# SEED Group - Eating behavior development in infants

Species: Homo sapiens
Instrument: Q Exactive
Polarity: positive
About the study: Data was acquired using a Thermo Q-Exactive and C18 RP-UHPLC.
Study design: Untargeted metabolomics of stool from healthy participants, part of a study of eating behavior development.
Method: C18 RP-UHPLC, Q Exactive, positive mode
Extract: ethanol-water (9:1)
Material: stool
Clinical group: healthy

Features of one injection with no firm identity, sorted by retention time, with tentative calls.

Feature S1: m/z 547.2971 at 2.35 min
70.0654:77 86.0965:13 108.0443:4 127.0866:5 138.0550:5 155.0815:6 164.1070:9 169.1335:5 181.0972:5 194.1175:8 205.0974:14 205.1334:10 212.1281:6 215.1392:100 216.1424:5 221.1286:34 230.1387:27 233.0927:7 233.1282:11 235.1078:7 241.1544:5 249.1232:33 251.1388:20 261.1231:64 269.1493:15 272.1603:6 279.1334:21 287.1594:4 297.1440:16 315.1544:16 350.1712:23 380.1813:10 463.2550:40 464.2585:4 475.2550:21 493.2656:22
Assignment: Neutral losses: 3 H2O to 493.2656. Fragments with one fitting formula: 155.0815 C7H11N2O2+, 138.0550 C7H8NO2+, 86.0965 C5H12N+, 70.0654 C4H8N+. Candidate ion formulas, none certain: C24H43N4O10+ (score 0.12, explains 100%).

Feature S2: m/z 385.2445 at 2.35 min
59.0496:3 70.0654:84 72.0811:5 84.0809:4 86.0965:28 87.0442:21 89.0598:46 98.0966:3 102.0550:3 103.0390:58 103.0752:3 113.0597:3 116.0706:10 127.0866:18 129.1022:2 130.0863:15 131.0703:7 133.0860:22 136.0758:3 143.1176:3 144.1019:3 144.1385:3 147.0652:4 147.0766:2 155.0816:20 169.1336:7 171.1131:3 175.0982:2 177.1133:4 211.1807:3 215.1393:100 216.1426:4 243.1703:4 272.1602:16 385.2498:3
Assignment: C18H33N4O5+; most likely C18H32N4O5 as [M+H]+. No structure assigned. A better scan would help confirm this. Estimated probability 0.88.
Peak assignments: 272.1602 C12H22N3O4+ | 243.1703 C12H23N2O3+ | 215.1393 C10H19N2O3+ | 169.1336 C9H17N2O+ | 155.0816 C7H11N2O2+ | 131.0703 C6H11O3+ | 130.0863 C6H12NO2+ | 127.0866 C6H11N2O+ | 116.0706 C5H10NO2+ | 103.0390 C4H7O3+ | 87.0442 C4H7O2+ | 86.0965 C5H12N+ | 72.0811 C4H10N+ | 70.0654 C4H8N+

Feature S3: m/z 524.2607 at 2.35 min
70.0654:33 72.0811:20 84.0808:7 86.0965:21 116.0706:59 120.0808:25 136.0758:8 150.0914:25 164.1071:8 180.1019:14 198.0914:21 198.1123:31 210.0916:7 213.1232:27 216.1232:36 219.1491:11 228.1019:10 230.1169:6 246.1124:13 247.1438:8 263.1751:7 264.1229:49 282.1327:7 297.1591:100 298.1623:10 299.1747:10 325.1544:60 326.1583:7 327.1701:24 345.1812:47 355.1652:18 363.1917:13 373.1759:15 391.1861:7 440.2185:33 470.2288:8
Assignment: C25H38N3O9+; most likely C25H37N3O9 as [M+H]+. No structure assigned. Estimated probability 0.78.
Candidates for C25H37N3O9 [M+H]+, with the chance of each: CC(C)C(NC(=O)C(Cc1ccccc1)NCC(=O)C(O)C(O)C(O)CO)C(=O)N1CCCC1C(=O)O (in silico): 0.15 | not listed: 0.85
Peak assignments: 470.2288 C25H32N3O6+ loss of 3 H2O | 440.2185 C24H30N3O5+ loss of CH8O4 | 391.1861 C20H27N2O6+ | 373.1759 C20H25N2O5+ | 363.1917 C19H27N2O5+ | 345.1812 C19H25N2O4+ | 327.1701 C19H23N2O3+ | 299.1747 C18H23N2O2+ | 297.1591 C18H21N2O2+ | 282.1327 C14H20NO5+ | 264.1229 C14H18NO4+ | 263.1751 C15H23N2O2+ | 247.1438 C14H19N2O2+ | 246.1124 C14H16NO3+ | 230.1169 C14H16NO2+ | 228.1019 C14H14NO2+ | 219.1491 C13H19N2O+ | 216.1232 C10H18NO4+ | 213.1232 C10H17N2O3+ | 210.0916 C14H12NO+ | 198.1123 C10H16NO3+ | 198.0914 C13H12NO+ | 180.1019 C10H14NO2+ | 164.1071 C10H14NO+ | 150.0914 C9H12NO+ | 136.0758 C8H10NO+ | 120.0808 C8H10N+ | 116.0706 C5H10NO2+ | 86.0965 C5H12N+ | 84.0808 C5H10N+ | 72.0811 C4H10N+ | 70.0654 C4H8N+

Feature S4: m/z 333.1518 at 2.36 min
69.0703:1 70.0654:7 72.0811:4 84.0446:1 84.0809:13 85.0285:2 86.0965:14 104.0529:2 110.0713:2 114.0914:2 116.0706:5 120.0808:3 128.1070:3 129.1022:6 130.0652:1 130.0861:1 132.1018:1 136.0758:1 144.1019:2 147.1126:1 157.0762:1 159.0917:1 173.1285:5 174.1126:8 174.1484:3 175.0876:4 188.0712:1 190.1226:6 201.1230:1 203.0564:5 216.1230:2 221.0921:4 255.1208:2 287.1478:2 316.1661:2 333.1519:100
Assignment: Neutral losses: CH2O2 to 287.1478. Fragments with one fitting formula: 174.1126 C8H16NO3+, 159.0917 C10H11N2+, 147.1126 C6H15N2O2+, 144.1019 C7H14NO2+, 136.0758 C8H10NO+, 130.0652 C9H8N+, 129.1022 C6H13N2O+, 128.1070 C7H14NO+, 120.0808 C8H10N+, 116.0706 C5H10NO2+, 114.0914 C6H12NO+, 86.0965 C5H12N+, 85.0285 C4H5O2+, 84.0809 C5H10N+, 84.0446 C4H6NO+, 72.0811 C4H10N+, 70.0654 C4H8N+, 69.0703 C5H9+. Candidate ion formulas, none certain: C11H21N6O6+ (score 0.31, explains 82%).

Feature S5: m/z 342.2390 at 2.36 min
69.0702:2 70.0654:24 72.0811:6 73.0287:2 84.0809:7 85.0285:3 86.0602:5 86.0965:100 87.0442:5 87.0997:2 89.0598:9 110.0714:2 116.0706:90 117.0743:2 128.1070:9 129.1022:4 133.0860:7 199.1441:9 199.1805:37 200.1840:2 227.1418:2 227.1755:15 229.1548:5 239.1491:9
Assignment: [M+H]+ of C17H31N3O4; a weak lead is Ile-Ile-Pro, CCC(C)C(N)C(=O)NC(C(=O)N1CCCC1C(=O)O)C(C)CC or something close to it. Class: Carboxylic acids and derivatives. Estimated probability 0.52.
Candidates for C17H31N3O4 [M+H]+, with the chance of each: Ile-Ile-Pro, CCC(C)C(N)C(=O)NC(C(=O)N1CCCC1C(=O)O)C(C)CC: 0.25 | Ile-Leu-Pro, CCC(C)C(N)C(=O)NC(CC(C)C)C(=O)N1CCCC1C(=O)O: 0.08 | Leu-Ile-Pro, CCC(C)C(NC(=O)C(N)CC(C)C)C(=O)N1CCCC1C(=O)O: 0.05 | Leu-Leu-Pro, CC(C)CC(N)C(=O)NC(CC(C)C)C(=O)N1CCCC1C(=O)O: 0.05 | not listed: 0.57
Peak assignments: 229.1548 C11H21N2O3+ | 227.1755 C12H23N2O2+ | 199.1805 C11H23N2O+ | 199.1441 C10H19N2O2+ | 129.1022 C6H13N2O+ | 128.1070 C7H14NO+ | 116.0706 C5H10NO2+ | 87.0442 C4H7O2+ | 86.0965 C5H12N+ | 86.0602 C4H8NO+ | 84.0809 C5H10N+ | 72.0811 C4H10N+ | 70.0654 C4H8N+

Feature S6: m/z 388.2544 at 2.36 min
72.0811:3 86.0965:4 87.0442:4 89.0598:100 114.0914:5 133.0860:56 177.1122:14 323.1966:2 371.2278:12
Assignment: [M+NH4]+ of C16H34O9, probably Octaethylene glycol, OCCOCCOCCOCCOCCOCCOCCOCCO. Class: Organooxygen compounds. Estimated probability 0.89.
Candidates for C16H34O9 [M+NH4]+, with the chance of each: Octaethylene glycol, OCCOCCOCCOCCOCCOCCOCCOCCO: 0.89 | not listed: 0.11
Peak assignments: 371.2278 C16H35O9+ loss of NH3 | 177.1122 C8H17O4+ (piece *CCOCCOCCOCCO) | 89.0598 C4H9O2+ (piece *CCOCCO)

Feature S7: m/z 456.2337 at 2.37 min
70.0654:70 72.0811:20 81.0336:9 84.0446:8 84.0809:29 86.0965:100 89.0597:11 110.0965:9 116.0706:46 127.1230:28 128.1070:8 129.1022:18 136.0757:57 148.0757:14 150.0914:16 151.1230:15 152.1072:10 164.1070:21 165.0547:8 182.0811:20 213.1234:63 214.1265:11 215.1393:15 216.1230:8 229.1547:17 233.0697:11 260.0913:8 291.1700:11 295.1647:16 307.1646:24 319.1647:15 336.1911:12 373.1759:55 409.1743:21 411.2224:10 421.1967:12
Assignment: Neutral losses: H2O + NH3 to 421.1967. Fragments with one fitting formula: 164.1070 C10H14NO+, 152.1072 C9H14NO+, 151.1230 C9H15N2+, 150.0914 C9H12NO+, 136.0757 C8H10NO+, 128.1070 C7H14NO+, 127.1230 C7H15N2+, 116.0706 C5H10NO2+, 110.0965 C7H12N+, 89.0597 C4H9O2+, 86.0965 C5H12N+, 84.0809 C5H10N+, 84.0446 C4H6NO+, 81.0336 C5H5O+, 72.0811 C4H10N+, 70.0654 C4H8N+. Candidate ion formulas, none certain: C21H34N3O8+ (score 0.32, explains 100%).

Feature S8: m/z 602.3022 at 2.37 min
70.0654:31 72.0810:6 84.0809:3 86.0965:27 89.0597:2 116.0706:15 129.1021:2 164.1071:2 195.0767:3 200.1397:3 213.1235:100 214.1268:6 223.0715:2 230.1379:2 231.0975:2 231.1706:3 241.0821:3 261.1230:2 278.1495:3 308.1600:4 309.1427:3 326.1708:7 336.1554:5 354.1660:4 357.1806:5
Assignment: Fragments with one fitting formula: 116.0706 C5H10NO2+, 86.0965 C5H12N+, 72.0810 C4H10N+, 70.0654 C4H8N+.

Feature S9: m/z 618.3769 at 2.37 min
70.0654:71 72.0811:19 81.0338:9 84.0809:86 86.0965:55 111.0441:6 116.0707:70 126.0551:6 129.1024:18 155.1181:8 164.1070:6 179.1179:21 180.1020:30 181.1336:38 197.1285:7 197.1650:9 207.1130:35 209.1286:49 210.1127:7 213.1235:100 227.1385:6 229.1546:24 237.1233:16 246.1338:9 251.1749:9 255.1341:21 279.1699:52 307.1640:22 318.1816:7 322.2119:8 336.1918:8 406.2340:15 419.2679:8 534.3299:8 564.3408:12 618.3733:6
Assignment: Fragments with one fitting formula: 164.1070 C10H14NO+, 155.1181 C8H15N2O+, 129.1024 C6H13N2O+, 126.0551 C6H8NO2+, 116.0707 C5H10NO2+, 111.0441 C6H7O2+, 86.0965 C5H12N+, 84.0809 C5H10N+, 81.0338 C5H5O+, 72.0811 C4H10N+, 70.0654 C4H8N+.

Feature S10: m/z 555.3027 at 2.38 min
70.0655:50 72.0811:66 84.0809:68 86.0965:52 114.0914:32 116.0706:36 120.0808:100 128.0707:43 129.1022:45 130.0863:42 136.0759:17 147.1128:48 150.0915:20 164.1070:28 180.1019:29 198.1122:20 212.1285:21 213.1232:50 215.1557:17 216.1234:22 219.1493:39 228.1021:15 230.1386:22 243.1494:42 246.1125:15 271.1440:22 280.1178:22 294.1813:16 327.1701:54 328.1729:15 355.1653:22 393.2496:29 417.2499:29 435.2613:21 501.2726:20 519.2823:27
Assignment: Neutral losses: 2 H2O to 519.2823, 3 H2O to 501.2726, C6H10O5 to 393.2496. Fragments with one fitting formula: 164.1070 C10H14NO+, 150.0915 C9H12NO+, 147.1128 C6H15N2O2+, 136.0759 C8H10NO+, 130.0863 C6H12NO2+, 129.1022 C6H13N2O+, 128.0707 C6H10NO2+, 120.0808 C8H10N+, 116.0706 C5H10NO2+, 114.0914 C6H12NO+, 86.0965 C5H12N+, 84.0809 C5H10N+, 72.0811 C4H10N+, 70.0655 C4H8N+. Candidate ion formulas, none certain: C26H43N4O9+ (score 0.12, explains 94%).

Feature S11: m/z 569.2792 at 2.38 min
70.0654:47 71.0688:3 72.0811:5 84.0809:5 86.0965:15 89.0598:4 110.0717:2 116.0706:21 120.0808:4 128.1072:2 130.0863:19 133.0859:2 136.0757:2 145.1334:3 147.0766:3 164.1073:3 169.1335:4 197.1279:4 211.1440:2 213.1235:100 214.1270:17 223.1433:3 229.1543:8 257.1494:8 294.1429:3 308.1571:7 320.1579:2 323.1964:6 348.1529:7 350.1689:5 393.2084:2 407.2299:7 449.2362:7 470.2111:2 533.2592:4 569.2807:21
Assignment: Fragments with one fitting formula: 130.0863 C6H12NO2+, 116.0706 C5H10NO2+, 86.0965 C5H12N+, 84.0809 C5H10N+, 72.0811 C4H10N+, 70.0654 C4H8N+.

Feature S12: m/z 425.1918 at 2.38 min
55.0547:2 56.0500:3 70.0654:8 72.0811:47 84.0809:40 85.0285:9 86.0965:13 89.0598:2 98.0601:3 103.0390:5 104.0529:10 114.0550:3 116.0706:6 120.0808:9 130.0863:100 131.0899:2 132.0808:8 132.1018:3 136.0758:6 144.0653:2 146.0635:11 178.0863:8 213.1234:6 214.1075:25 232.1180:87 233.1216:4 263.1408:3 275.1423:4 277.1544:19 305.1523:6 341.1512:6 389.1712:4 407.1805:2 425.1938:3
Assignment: Tentative composition C20H29N2O8+. Estimated probability 0.51.
Peak assignments: 425.1938 C20H29N2O8+ precursor | 389.1712 C20H25N2O6+ loss of 2 H2O | 341.1512 C19H21N2O4+ loss of CH8O4 | 277.1544 C15H21N2O3+ | 232.1180 C10H18NO5+ | 214.1075 C10H16NO4+ | 213.1234 C10H17N2O3+ | 178.0863 C10H12NO2+ | 136.0758 C8H10NO+ | 132.0808 C9H10N+ | 130.0863 C6H12NO2+ | 120.0808 C8H10N+ | 116.0706 C5H10NO2+ | 103.0390 C4H7O3+ | 86.0965 C5H12N+ | 85.0285 C4H5O2+ | 84.0809 C5H10N+ | 72.0811 C4H10N+ | 70.0654 C4H8N+

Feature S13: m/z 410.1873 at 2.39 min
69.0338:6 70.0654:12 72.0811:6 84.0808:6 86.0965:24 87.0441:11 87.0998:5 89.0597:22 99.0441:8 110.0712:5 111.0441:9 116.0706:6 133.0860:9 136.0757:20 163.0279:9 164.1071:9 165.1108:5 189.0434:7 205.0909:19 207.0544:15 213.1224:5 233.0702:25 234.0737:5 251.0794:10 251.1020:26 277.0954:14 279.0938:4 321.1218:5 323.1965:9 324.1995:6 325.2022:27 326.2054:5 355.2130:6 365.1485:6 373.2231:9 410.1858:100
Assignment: Fragments with one fitting formula: 164.1071 C10H14NO+, 136.0757 C8H10NO+, 116.0706 C5H10NO2+, 111.0441 C6H7O2+, 110.0712 C5H8N3+, 99.0441 C5H7O2+, 89.0597 C4H9O2+, 87.0441 C4H7O2+, 86.0965 C5H12N+, 84.0808 C5H10N+, 72.0811 C4H10N+, 70.0654 C4H8N+, 69.0338 C4H5O+.

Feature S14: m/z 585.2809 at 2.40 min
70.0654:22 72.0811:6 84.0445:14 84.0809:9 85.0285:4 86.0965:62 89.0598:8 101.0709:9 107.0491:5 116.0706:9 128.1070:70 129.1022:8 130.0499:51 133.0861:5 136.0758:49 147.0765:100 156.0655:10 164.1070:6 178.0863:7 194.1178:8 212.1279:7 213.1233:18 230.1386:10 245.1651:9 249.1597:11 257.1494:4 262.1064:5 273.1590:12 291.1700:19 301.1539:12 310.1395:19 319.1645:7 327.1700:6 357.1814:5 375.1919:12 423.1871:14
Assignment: Fragments with one fitting formula: 164.1070 C10H14NO+, 156.0655 C7H10NO3+, 147.0765 C5H11N2O3+, 136.0758 C8H10NO+, 130.0499 C5H8NO3+, 128.1070 C7H14NO+, 116.0706 C5H10NO2+, 107.0491 C7H7O+, 101.0709 C4H9N2O+, 89.0598 C4H9O2+, 86.0965 C5H12N+, 84.0809 C5H10N+, 84.0445 C4H6NO+, 72.0811 C4H10N+, 70.0654 C4H8N+. Candidate ion formulas, none certain: C31H41N2O9+ (score 0.10, explains 100%).

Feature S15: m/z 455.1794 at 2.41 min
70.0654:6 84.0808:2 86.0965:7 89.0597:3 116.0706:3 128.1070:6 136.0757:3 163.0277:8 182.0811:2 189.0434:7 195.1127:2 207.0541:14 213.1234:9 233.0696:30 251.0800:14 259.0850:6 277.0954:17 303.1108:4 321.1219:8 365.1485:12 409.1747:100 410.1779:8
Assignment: Reads as metal adduct ion. Estimated probability 0.56.

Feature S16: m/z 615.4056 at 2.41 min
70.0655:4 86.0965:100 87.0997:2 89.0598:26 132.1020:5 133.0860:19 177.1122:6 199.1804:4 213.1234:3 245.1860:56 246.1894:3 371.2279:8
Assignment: Fragments with one fitting formula: 89.0598 C4H9O2+, 86.0965 C5H12N+. Candidate ion formulas, none certain: C28H59N2O12+ (score 0.12, explains 94%).
